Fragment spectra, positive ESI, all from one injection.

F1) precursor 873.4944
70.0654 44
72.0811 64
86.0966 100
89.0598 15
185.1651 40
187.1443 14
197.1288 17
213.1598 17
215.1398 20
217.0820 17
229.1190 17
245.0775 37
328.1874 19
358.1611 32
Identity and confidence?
Ion formula probably C39H69N8O14+. Elutes at 3.4 min.
Annotated peaks: 217.0820 C8H13N2O5+; 215.1398 C10H19N2O3+; 213.1598 C11H21N2O2+; 197.1288 C10H17N2O2+; 187.1443 C9H19N2O2+; 185.1651 C10H21N2O+; 89.0598 C4H9O2+; 86.0966 C5H12N+; 72.0811 C4H10N+; 70.0654 C4H8N+

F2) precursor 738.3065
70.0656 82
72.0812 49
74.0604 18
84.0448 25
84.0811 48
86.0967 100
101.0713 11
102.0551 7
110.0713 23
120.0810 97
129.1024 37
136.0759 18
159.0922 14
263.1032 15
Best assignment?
C35H44N7O11+; most likely C35H43N7O11 as [M+H]+. No structure assigned. Class: Polypeptides. This scan alone may not settle the call. Elutes at 3.6 min.
Annotated peaks: 159.0922 C10H11N2+; 136.0759 C8H10NO+; 129.1024 C6H13N2O+; 120.0810 C8H10N+; 110.0713 C5H8N3+; 102.0551 C4H8NO2+; 101.0713 C4H9N2O+; 86.0967 C5H12N+; 84.0811 C5H10N+; 84.0448 C4H6NO+; 74.0604 C3H8NO+; 72.0812 C4H10N+; 70.0656 C4H8N+

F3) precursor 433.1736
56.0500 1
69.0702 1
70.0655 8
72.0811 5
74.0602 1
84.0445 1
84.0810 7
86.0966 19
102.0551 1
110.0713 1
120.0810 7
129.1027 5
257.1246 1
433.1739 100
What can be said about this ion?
Ion formula probably C23H26N2NaO5+. Elutes at 3.4 min.
Annotated peaks: 433.1739 precursor; 129.1027 C6H13N2O+; 120.0810 C8H10N+; 102.0551 C4H8NO2+; 86.0966 C5H12N+; 84.0810 C5H10N+; 84.0445 C4H6NO+; 74.0602 C3H8NO+; 72.0811 C4H10N+; 70.0655 C4H8N+; 69.0702 C5H9+; 56.0500 C3H6N+

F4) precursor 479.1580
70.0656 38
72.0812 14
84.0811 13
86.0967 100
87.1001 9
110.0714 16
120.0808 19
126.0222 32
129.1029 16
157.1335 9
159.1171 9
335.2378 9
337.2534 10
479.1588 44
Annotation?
Tentatively Diferuloyl putrescine, COc1cc(C=CC(=O)NCCCCNC(=O)C=Cc2ccc(O)c(OC)c2)ccc1O (C24H28N2O6, [M+K]+). This ion alone may not settle the call. Elutes at 3.6 min.
Annotated peaks: 479.1588 precursor; 159.1171 C12H15+; 157.1335 C8H17N2O+; 129.1029 C6H13N2O+; 120.0808 C8H10N+; 86.0967 C5H12N+; 84.0811 C5H10N+; 72.0812 C4H10N+; 70.0656 C4H8N+

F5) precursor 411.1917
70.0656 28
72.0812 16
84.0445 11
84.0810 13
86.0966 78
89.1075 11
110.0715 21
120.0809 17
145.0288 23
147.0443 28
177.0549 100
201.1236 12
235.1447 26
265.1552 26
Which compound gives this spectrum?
Tentatively COc1cc(C=CC(=O)NCCCCNC(=O)C=Cc2ccc(O)cc2)ccc1O (C23H26N2O5, [M+H]+). Class: Cinnamic acids and derivatives. Elutes at 3.4 min.
Annotated peaks: 265.1552 C14H21N2O3+ (C9H6O2 lost); 235.1447 C13H19N2O2+ (C10H8O3 lost); 201.1236 C9H17N2O3+; 177.0549 C10H9O3+; 147.0443 C9H7O2+; 145.0288 C9H5O2+; 120.0809 C8H10N+; 89.1075 C4H13N2+; 86.0966 C5H12N+; 84.0810 C5H10N+; 84.0445 C4H6NO+; 72.0812 C4H10N+; 70.0656 C4H8N+
Chance of each structure for C23H26N2O5 [M+H]+: COc1cc(C=CC(=O)NCCCCNC(=O)C=Cc2ccc(O)cc2)ccc1O (60%); Coumaroyl feruloylputrescine, COc1cc(C=CC(=O)N(CCCCN)C(=O)C=Cc2ccc(O)cc2)ccc1O (9%); other (31%)

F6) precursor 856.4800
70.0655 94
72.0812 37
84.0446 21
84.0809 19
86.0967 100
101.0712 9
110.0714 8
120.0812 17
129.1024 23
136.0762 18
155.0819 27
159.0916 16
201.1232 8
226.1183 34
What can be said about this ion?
By mass alone: 159.0916 C10H11N2+, 155.0819 C7H11N2O2+, 136.0762 C8H10NO+, 129.1024 C6H13N2O+, 120.0812 C8H10N+, 110.0714 C5H8N3+, 101.0712 C4H9N2O+, 86.0967 C5H12N+, 84.0809 C5H10N+, 84.0446 C4H6NO+, 72.0812 C4H10N+, 70.0655 C4H8N+. Often a marker: 159.0916 (tryptophan immonium), 136.0762 (tyrosine immonium), 120.0812 (phenylalanine immonium); isomers are possible. Formula: undetermined. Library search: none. Elutes at 3.6 min.

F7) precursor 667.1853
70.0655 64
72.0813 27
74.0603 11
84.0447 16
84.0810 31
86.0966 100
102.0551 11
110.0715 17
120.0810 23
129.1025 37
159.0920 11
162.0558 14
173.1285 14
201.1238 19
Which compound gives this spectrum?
By mass alone: 159.0920 C10H11N2+, 129.1025 C6H13N2O+, 120.0810 C8H10N+, 110.0715 C5H8N3+, 102.0551 C4H8NO2+, 86.0966 C5H12N+, 84.0810 C5H10N+, 84.0447 C4H6NO+, 74.0603 C3H8NO+, 72.0813 C4H10N+, 70.0655 C4H8N+. Often a marker: 120.0810 (phenylalanine immonium), 110.0715 (histidine immonium), 86.0966 (leucine or isoleucine immonium); isomers are possible. Formula: undetermined. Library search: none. Elutes at 3.4 min.

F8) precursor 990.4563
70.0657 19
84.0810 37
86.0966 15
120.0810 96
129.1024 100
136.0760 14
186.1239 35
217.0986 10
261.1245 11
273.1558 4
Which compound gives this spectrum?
By mass alone: 136.0760 C8H10NO+, 129.1024 C6H13N2O+, 120.0810 C8H10N+, 86.0966 C5H12N+, 84.0810 C5H10N+, 70.0657 C4H8N+. Often a marker: 120.0810 (phenylalanine immonium), 84.0810 (lysine or pipecolate immonium), 70.0657 (proline immonium); isomers are possible. Formula: undetermined. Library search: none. Elutes at 3.4 min.

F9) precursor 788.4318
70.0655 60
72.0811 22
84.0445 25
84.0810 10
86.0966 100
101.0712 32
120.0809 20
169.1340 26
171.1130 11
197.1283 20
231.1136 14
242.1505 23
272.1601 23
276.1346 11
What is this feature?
C37H58N9O10+; most likely C37H57N9O10 as [M+H]+. No structure assigned. Class: Polypeptides. Elutes at 3.3 min.
Annotated peaks: 276.1346 C14H18N3O3+; 272.1601 C12H22N3O4+; 242.1505 C11H20N3O3+; 231.1136 C13H15N2O2+; 197.1283 C10H17N2O2+; 171.1130 C8H15N2O2+; 169.1340 C9H17N2O+; 120.0809 C8H10N+; 101.0712 C4H9N2O+; 86.0966 C5H12N+; 84.0810 C5H10N+; 84.0445 C4H6NO+; 72.0811 C4H10N+; 70.0655 C4H8N+

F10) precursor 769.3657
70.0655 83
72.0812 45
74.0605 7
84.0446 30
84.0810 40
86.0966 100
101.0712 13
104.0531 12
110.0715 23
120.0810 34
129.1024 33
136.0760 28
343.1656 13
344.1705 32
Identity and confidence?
Ion formula probably C38H50N8NaO8+. This ion alone may not settle the call. Elutes at 3.7 min.
Annotated peaks: 136.0760 C8H10NO+; 129.1024 C6H13N2O+; 120.0810 C8H10N+; 110.0715 C5H8N3+; 101.0712 C4H9N2O+; 86.0966 C5H12N+; 84.0810 C5H10N+; 84.0446 C4H6NO+; 74.0605 C3H8NO+; 72.0812 C4H10N+; 70.0655 C4H8N+

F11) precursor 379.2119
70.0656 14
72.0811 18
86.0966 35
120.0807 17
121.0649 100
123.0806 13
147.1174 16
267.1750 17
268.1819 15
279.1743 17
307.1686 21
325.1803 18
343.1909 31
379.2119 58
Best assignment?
Mass differences fit 2 H2O to 343.1909, 3 H2O to 325.1803. By mass alone: 147.1174 C11H15+, 123.0806 C8H11O+, 121.0649 C8H9O+, 120.0807 C8H10N+, 86.0966 C5H12N+, 72.0811 C4H10N+, 70.0656 C4H8N+. Often a marker: 120.0807 (phenylalanine immonium), 86.0966 (leucine or isoleucine immonium); isomers are possible. Formula candidates: C22H27N4O2+ (score 0.38, explains 100%). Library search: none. Elutes at 3.3 min.

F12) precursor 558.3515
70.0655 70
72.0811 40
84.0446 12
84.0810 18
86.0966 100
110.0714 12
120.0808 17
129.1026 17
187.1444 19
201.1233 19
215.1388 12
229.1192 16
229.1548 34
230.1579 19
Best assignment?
C26H48N5O8+; most likely C26H47N5O8 as [M+H]+. No structure assigned. This scan alone may not settle the call. Elutes at 3.4 min.
Annotated peaks: 229.1548 C11H21N2O3+; 229.1192 C10H17N2O4+; 215.1388 C10H19N2O3+; 201.1233 C9H17N2O3+; 187.1444 C9H19N2O2+; 129.1026 C6H13N2O+; 120.0808 C8H10N+; 110.0714 C5H8N3+; 86.0966 C5H12N+; 84.0810 C5H10N+; 84.0446 C4H6NO+; 72.0811 C4H10N+; 70.0655 C4H8N+

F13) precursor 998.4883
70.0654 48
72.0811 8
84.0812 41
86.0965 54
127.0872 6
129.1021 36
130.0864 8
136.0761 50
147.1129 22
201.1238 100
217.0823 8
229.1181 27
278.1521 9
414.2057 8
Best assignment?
C44H72N9O15S+; most likely C44H71N9O15S as [M+H]+. No structure assigned. Elutes at 3.3 min.
Annotated peaks: 229.1181 C10H17N2O4+; 201.1238 C9H17N2O3+; 147.1129 C6H15N2O2+; 136.0761 C8H10NO+; 130.0864 C6H12NO2+; 129.1021 C6H13N2O+; 127.0872 C6H11N2O+; 86.0965 C5H12N+; 84.0812 C5H10N+; 72.0811 C4H10N+; 70.0654 C4H8N+
Chance of each structure for C44H71N9O15S [M+H]+: CSCCC(NC(=O)C(CC(C)C)NC(=O)C(Cc1ccc(O)cc1)NC(=O)C(CC(=O)O)NC(=O)C(NC(=O)C(CC(C)C)NC(=O)C(N)CC(=O)O)C(C)O)C(=O)NC(CCCCN)C(=O)O (in silico) (10%); other (90%)

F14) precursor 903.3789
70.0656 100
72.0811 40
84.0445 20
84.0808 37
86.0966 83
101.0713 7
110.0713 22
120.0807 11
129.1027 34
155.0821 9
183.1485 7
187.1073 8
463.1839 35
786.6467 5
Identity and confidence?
[2M+Na]+ of C24H28N2O6, probably Diferuloyl putrescine, COc1cc(C=CC(=O)NCCCCNC(=O)C=Cc2ccc(O)c(OC)c2)ccc1O. Class: Cinnamic acids and derivatives. This ion alone may not settle the call. Elutes at 3.7 min.
Annotated peaks: 187.1073 C8H15N2O3+; 183.1485 C10H19N2O+; 155.0821 C7H11N2O2+; 129.1027 C6H13N2O+; 120.0807 C8H10N+; 110.0713 C5H8N3+; 101.0713 C4H9N2O+; 86.0966 C5H12N+; 84.0808 C5H10N+; 84.0445 C4H6NO+; 72.0811 C4H10N+; 70.0656 C4H8N+

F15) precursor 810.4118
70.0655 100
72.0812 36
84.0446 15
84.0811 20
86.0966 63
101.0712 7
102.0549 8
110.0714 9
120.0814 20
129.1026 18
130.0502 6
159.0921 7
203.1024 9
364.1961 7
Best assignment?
C37H57N9NaO10+; most likely C37H57N9O10 as [M+Na]+. No structure assigned. This ion alone may not settle the call. Elutes at 3.3 min.
Annotated peaks: 159.0921 C10H11N2+; 130.0502 C5H8NO3+; 129.1026 C6H13N2O+; 120.0814 C8H10N+; 110.0714 C5H8N3+; 102.0549 C4H8NO2+; 101.0712 C4H9N2O+; 86.0966 C5H12N+; 84.0811 C5H10N+; 84.0446 C4H6NO+; 72.0812 C4H10N+; 70.0655 C4H8N+

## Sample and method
Sample origin: Mus musculus
Instrument: Q Exactive
Method: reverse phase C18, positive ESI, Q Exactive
Material: duodenum
Extract: methanol-water (1:1)
Title: ABX 3D Mouse Plates 1-16
